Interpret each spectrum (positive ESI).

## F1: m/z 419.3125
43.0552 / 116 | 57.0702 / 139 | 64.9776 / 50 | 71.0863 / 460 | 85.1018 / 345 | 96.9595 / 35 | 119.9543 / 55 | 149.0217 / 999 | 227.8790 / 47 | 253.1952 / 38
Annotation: Tentative composition C26H43O4+. This spectrum alone may not be enough to confirm it. Estimated probability 0.58.
Assigned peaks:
- 85.1018 C6H13+
- 71.0863 C5H11+
- 57.0702 C4H9+
- 43.0552 C3H7+

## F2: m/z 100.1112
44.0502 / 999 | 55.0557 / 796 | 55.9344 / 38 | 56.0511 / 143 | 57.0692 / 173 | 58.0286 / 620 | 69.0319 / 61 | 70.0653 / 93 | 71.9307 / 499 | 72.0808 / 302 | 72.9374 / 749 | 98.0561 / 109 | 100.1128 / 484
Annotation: C6H14N+; most likely C6H13N as [M+H]+. No structure assigned. Much of the strong signal is not assigned to this ion.

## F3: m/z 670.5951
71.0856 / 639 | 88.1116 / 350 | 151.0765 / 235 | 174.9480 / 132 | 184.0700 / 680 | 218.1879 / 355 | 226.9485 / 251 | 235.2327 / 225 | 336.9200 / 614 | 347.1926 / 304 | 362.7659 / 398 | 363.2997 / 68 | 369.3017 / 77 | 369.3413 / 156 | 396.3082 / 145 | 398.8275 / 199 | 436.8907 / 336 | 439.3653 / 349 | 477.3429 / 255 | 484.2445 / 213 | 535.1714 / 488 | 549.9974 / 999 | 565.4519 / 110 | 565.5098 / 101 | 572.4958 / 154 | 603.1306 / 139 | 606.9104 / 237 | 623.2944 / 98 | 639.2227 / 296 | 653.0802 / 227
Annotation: Low-mass fragments fit 88.1116 C5H14N+, 71.0856 C5H11+. No confident formula. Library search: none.

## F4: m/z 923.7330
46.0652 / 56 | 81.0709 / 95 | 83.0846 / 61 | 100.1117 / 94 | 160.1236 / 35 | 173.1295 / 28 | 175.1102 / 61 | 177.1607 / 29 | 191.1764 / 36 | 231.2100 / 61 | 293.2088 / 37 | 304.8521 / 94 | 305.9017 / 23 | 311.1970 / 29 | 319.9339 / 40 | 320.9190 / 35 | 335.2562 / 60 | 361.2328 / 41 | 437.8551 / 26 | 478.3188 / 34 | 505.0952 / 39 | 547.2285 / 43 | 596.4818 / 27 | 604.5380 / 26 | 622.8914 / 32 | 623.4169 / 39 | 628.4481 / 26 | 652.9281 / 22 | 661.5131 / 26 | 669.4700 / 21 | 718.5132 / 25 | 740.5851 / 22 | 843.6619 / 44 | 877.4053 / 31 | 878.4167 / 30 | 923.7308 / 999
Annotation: Low-mass fragments fit 100.1117 C6H14N+, 83.0846 C6H11+, 81.0709 C6H9+, 46.0652 C2H8N+. No confident formula. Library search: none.

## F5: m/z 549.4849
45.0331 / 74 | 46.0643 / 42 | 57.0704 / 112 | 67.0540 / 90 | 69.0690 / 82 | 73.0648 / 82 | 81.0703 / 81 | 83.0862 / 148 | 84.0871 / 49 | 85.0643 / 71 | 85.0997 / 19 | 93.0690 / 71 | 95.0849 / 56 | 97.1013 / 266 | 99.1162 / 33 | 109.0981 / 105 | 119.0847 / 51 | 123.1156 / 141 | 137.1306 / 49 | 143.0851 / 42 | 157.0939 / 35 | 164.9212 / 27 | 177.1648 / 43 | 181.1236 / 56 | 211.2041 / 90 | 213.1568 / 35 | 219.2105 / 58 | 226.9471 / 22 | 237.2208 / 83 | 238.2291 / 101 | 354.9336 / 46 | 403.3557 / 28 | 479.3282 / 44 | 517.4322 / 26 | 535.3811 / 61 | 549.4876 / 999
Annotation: Tentative composition C35H65O4+.
Assigned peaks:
- 549.4876 precursor
- 403.3557 C27H47O2+
- 237.2208 C16H29O+
- 219.2105 C16H27+
- 211.2041 C14H27O+
- 177.1648 C13H21+
- 143.0851 C11H11+
- 123.1156 C9H15+
- 119.0847 C9H11+
- 99.1162 C7H15+
- 97.1013 C7H13+
- 95.0849 C7H11+
- 93.0690 C7H9+
- 85.0643 C5H9O+
- 83.0862 C6H11+
- 81.0703 C6H9+
- 73.0648 C4H9O+
- 69.0690 C5H9+
- 67.0540 C5H7+
- 57.0704 C4H9+
- 45.0331 C2H5O+

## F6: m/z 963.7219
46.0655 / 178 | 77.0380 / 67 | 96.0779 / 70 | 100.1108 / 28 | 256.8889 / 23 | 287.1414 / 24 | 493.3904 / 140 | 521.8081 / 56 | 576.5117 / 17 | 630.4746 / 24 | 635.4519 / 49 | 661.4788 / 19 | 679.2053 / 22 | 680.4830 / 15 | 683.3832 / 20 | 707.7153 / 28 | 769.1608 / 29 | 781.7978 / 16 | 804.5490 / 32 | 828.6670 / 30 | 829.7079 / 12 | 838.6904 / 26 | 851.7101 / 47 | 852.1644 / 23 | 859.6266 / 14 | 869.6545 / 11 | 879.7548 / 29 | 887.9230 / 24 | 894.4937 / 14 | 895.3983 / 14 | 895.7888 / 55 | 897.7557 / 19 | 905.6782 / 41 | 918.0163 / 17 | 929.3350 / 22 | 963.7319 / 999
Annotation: Low-mass fragments fit 100.1108 C6H14N+, 77.0380 C6H5+, 46.0655 C2H8N+. No confident formula. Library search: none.

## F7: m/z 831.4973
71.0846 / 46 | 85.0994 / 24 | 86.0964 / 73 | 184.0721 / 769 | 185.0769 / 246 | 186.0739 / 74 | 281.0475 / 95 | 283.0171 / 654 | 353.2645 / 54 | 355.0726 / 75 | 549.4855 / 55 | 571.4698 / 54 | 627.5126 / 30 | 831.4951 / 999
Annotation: Low-mass fragments fit 86.0964 C5H12N+, 71.0846 C5H11+. No confident formula. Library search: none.

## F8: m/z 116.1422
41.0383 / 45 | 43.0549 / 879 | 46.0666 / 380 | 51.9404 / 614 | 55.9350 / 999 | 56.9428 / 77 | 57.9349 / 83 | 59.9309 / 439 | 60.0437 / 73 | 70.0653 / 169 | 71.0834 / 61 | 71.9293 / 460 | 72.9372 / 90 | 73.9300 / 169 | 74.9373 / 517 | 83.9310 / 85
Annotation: Low-mass fragments fit 43.0549 C3H7+. No confident formula. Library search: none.

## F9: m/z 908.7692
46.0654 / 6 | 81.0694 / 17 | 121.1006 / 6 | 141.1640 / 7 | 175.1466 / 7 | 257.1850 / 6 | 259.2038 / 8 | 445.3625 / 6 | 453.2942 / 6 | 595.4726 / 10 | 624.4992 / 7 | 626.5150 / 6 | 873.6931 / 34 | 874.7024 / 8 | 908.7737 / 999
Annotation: Ion formula C58H102NO6+; adduct and structure open. Class: Glycerolipids. Estimated probability 0.93.
Assigned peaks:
- 908.7737 precursor
- 626.5150 C40H68NO4+
- 624.4992 C40H66NO4+
- 595.4726 C39H63O4+
- 259.2038 C18H27O+
- 175.1466 C13H19+
- 141.1640 C10H21+
- 121.1006 C9H13+
- 81.0694 C6H9+

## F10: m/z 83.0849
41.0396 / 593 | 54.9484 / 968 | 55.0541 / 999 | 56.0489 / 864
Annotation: Tentative composition C6H11+. This spectrum alone may not be enough to confirm it. Much of the strong signal is not assigned to this ion.

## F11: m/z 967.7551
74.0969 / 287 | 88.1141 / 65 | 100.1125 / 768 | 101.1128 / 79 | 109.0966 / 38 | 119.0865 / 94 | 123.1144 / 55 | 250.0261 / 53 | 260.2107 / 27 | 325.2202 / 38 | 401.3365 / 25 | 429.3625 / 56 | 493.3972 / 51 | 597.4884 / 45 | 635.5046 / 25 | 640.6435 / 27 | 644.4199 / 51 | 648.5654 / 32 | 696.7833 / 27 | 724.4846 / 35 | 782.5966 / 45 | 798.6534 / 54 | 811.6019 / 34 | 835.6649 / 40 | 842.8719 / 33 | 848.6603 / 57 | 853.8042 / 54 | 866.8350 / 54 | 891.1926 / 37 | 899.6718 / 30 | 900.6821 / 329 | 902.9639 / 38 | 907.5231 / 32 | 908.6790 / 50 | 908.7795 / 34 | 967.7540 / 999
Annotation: Low-mass fragments fit 119.0865 C9H11+, 100.1125 C6H14N+, 74.0969 C4H12N+. No confident formula. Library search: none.

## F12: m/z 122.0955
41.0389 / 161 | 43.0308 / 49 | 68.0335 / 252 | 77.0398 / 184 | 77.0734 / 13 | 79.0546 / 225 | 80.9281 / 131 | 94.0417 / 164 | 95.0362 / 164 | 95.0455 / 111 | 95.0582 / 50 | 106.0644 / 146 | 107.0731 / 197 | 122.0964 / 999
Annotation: Tentative composition C8H12N+. This spectrum alone may not be enough to confirm it.

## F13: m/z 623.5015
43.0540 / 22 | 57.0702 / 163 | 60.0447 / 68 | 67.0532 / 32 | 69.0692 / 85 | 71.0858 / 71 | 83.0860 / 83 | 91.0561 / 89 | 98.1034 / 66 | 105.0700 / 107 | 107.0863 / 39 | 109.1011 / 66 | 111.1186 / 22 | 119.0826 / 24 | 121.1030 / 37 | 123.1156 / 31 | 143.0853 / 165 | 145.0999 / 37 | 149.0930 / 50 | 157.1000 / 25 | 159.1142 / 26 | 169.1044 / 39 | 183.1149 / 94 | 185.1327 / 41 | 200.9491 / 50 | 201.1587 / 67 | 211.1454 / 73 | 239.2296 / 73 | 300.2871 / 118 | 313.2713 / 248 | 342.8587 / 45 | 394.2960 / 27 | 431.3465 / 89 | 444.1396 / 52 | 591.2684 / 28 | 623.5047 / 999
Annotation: Low-mass fragments fit 143.0853 C11H11+, 109.1011 C8H13+, 107.0863 C8H11+, 105.0700 C8H9+, 83.0860 C6H11+, 71.0858 C5H11+, 69.0692 C5H9+, 60.0447 C2H6NO+, 57.0702 C4H9+, 43.0540 C3H7+. Formula candidates: C36H67N2O6+ 0.09. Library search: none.

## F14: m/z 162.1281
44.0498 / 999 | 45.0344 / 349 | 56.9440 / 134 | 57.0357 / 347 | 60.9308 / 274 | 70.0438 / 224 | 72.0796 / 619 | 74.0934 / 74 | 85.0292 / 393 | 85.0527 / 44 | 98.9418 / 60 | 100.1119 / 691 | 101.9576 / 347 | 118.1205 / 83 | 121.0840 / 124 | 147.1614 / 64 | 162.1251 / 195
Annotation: Tentative composition C11H16N+.

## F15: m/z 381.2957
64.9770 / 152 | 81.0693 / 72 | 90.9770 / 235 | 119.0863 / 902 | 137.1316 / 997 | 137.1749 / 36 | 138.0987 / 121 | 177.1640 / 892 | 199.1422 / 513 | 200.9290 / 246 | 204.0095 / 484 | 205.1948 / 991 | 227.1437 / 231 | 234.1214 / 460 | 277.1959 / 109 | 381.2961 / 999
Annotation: Low-mass fragments fit 119.0863 C9H11+, 81.0693 C6H9+. Formula candidates: C18H41N2O6+ 0.11. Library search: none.

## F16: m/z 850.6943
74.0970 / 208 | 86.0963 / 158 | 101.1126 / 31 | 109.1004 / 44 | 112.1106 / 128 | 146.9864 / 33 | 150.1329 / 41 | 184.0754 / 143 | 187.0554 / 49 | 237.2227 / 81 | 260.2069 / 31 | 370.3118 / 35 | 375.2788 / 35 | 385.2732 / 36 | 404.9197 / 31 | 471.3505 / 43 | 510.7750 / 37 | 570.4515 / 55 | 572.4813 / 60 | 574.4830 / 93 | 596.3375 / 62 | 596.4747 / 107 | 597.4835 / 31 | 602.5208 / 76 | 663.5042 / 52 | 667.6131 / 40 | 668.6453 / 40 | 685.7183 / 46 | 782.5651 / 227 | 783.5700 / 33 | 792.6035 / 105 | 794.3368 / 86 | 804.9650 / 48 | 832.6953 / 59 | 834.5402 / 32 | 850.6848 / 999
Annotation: Low-mass fragments fit 86.0963 C5H12N+, 74.0970 C4H12N+. No confident formula. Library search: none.

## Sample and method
Source: Homo sapiens
Mass spectrometer: 6545 Q-TOF LC/MS
Project: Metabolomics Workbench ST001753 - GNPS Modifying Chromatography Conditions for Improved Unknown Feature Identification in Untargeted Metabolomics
Keywords: GNPS
